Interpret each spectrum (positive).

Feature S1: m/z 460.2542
strong (>30%): 102.091 [C5H12NO+] 460.254 [C22H38NO9+ (precursor)]
medium (5-30%): 123.117 [C9H15+] 81.070 [C6H9+]
weak (<5%): 128.107 [C7H14NO+] 62.060 [C2H8NO+] 159.065 [C7H11O4+] 84.081 89.060 184.170 103.095 145.050 133.086 183.101 216.122 165.091 95.085 123.044
-> Ion formula probably C22H38NO9+. A better scan would help confirm this. RT 3.3 min.

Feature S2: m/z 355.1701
strong (>30%): 293.133 [C10H18N6NaO3+ loss of C2H6O2]
medium (5-30%): 355.170 [C12H24N6NaO5+ (precursor)] 325.159 [C11H22N6NaO4+ loss of CH2O] 217.081 294.136 249.107 [C8H14N6NaO2+] 263.123 [C9H16N6NaO2+ loss of C3H8O3]
weak (<5%): 261.107 185.055 165.088 195.099 188.054
-> Ion formula probably C12H24N6NaO5+. RT 3.3 min.
Possible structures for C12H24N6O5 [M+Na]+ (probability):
  COCN(COC)c1nc(NCO)nc(N(COC)COC)n1 0.20
  COCNc1nc(N(CO)COC)nc(N(COC)COC)n1 0.15
  not listed 0.65

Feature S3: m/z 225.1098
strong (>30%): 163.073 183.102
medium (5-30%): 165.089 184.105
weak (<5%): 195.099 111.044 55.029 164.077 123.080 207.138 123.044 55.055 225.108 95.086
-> Precursor loses C2H4O2 to 165.089. Ranked ion formulas (unconfirmed): C10H18NaO4+, score 0.20. RT 3.3 min.

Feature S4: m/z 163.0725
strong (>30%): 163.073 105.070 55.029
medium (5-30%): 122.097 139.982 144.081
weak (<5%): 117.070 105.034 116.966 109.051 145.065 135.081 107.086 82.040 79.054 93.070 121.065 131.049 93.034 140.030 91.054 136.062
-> By mass alone: 109.051 C4H5N4+, 107.086 C8H11+, 82.040 C3H4N3+, 55.029 C2H3N2+. RT 3.3 min.

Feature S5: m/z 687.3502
strong (>30%): 293.133 355.170 [C12H24N6NaO5+]
medium (5-30%): 325.159 294.136 217.081 [C7H10N6NaO+]
weak (<5%): 356.173 263.123 261.107 249.107 326.161 185.055
-> C24H48N12NaO10+; most likely C12H24N6O5 as [2M+Na]+. No structure assigned. Another ion of the same compound would help confirm this. RT 3.3 min.

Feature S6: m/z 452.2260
strong (>30%): 298.201 [C16H28NO4+] 84.081 [C5H10N+] 452.226 [C21H35NNaO8+ (precursor)] 166.159 [C11H20N+]
medium (5-30%): 123.117 [C9H15+] 299.205
weak (<5%): 110.096 [C7H12N+] 320.183 167.163 242.139 115.039 81.070 85.084 133.050 124.120
-> Tentatively COC(=O)CCC(=O)OCCN1C(C)(C)CC(OC(=O)CCC(=O)OC)CC1(C)C (C21H35NO8, [M+Na]+). RT 3.3 min.
Possible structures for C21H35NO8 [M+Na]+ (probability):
  COC(=O)CCC(=O)OCCN1C(C)(C)CC(OC(=O)CCC(=O)OC)CC1(C)C 0.52
  not listed 0.48

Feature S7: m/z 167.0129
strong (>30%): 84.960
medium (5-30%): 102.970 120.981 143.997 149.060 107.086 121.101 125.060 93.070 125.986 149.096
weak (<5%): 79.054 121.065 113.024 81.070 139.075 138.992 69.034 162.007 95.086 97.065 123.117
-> Likely inorganic or metal-containing ion. RT 3.4 min.

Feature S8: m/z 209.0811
strong (>30%): 209.081 [C11H13O4+ (precursor)] 190.123 191.070 [C11H11O3+ loss of H2O]
medium (5-30%): 84.960 167.070 [C9H11O3+ loss of C2H2O] 151.039 [C8H7O3+ loss of C3H6O] 165.091 [C10H13O2+ loss of CO2] 167.143 143.997 163.075 [C10H11O2+ loss of CH2O2] 149.133 185.988 97.065 [C6H9O+] 123.044 [C7H7O2+ loss of C4H6O2] 69.034 [C4H5O+] 167.977 107.086 [C8H11+] 149.060 [C9H9O2+ loss of C2H4O2] 135.081 [C9H11O+ loss of C2H2O3] 191.106 191.125 191.143
-> Ion formula C11H13O4+; adduct and structure open. RT 3.4 min.

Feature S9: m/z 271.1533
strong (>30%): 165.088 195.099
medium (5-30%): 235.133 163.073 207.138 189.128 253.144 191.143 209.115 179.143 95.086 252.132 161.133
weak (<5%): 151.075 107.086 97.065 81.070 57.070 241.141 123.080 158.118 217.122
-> Ion formula probably C14H23O5+. A better scan would help confirm this. Much of the strong signal is not assigned to this ion. RT 3.4 min.

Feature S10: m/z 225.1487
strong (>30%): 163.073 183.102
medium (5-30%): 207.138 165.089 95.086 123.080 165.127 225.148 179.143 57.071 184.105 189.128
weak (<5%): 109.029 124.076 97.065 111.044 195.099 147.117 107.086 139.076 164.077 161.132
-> C13H21O3+; most likely C13H20O3 as [M+H]+. No structure assigned. Much of the strong signal is not assigned to this ion. RT 3.4 min.

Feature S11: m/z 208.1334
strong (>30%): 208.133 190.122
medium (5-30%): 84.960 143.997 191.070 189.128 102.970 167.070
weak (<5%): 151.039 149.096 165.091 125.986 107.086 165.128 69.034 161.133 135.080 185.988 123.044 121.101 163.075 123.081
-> Ion formula C12H18NO2+; adduct and structure open. RT 3.4 min.

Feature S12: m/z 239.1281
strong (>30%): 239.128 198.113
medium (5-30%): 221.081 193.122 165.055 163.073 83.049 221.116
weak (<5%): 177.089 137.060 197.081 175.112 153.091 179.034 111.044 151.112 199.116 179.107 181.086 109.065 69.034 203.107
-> C13H19O4+; most likely C13H18O4 as [M+H]+. No structure assigned. RT 3.4 min.

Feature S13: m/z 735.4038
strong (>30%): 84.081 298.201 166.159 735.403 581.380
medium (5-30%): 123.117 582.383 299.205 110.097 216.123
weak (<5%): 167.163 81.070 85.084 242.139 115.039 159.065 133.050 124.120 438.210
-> By mass alone: 166.159 C11H20N+, 123.117 C9H15+, 110.097 C7H12N+, 84.081 C5H10N+. Possible markers: 84.081 (lysine or pipecolate immonium). RT 3.4 min.

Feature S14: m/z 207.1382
strong (>30%): 207.138 [C13H19O2+ (precursor)] 189.127 [C13H17O+ loss of H2O]
medium (5-30%): 84.960 165.127 [C11H17O+ loss of C2H2O] 190.122 161.132 [C12H17+ loss of CH2O2] 177.088 147.117 [C11H15+ loss of C2H4O2] 143.997 179.143 [C12H19O+ loss of CO] 71.049 [C4H7O+] 119.086 [C9H11+ loss of C4H8O2] 161.096 [C11H13O+ loss of C2H6O] 147.080 [C10H11O+ loss of C3H8O] 107.086 [C8H11+] 123.080 [C8H11O+ loss of C5H8O] 165.091 [C10H13O2+ loss of C3H6] 149.096 [C10H13O+ loss of C3H6O] 133.101 [C10H13+ loss of C3H6O2] 121.101 [C9H13+ loss of C4H6O2] 105.070 [C8H9+] 135.080 [C9H11O+ loss of C4H8O]
-> C13H19O2+; most likely C13H18O2 as [M+H]+. No structure assigned. RT 3.4 min.

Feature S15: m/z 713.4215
strong (>30%): 216.123 [C10H18NO4+] 713.421 [C36H61N2O12+ (precursor)]
medium (5-30%): 298.201 [C16H28NO4+] 123.117 [C9H15+] 84.081 [C5H10N+] 159.065 [C7H11O4+] 499.301 [C25H43N2O8+] 81.070 [C6H9+] 115.039 [C5H7O3+] 166.159 [C11H20N+] 285.181 [C14H25N2O4+] 102.091 [C5H12NO+] 217.126 202.108 [C9H16NO4+] 242.139 [C12H20NO4+]
weak (<5%): 299.205 99.044 500.304 110.096 324.217 124.120 176.092
-> Ion formula probably C36H61N2O12+. RT 3.4 min.

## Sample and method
Source: Alternaria
Mass spectrometer: Q Exactive
Study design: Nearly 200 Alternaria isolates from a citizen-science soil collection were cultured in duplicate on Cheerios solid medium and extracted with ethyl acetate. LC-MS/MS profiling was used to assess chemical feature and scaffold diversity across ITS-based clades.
Material: fungal culture extract
Time: 3 weeks
Extract: ethyl acetate
Method: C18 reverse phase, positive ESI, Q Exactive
Title: Chemical and Genetic Fungal Diversity
Accession: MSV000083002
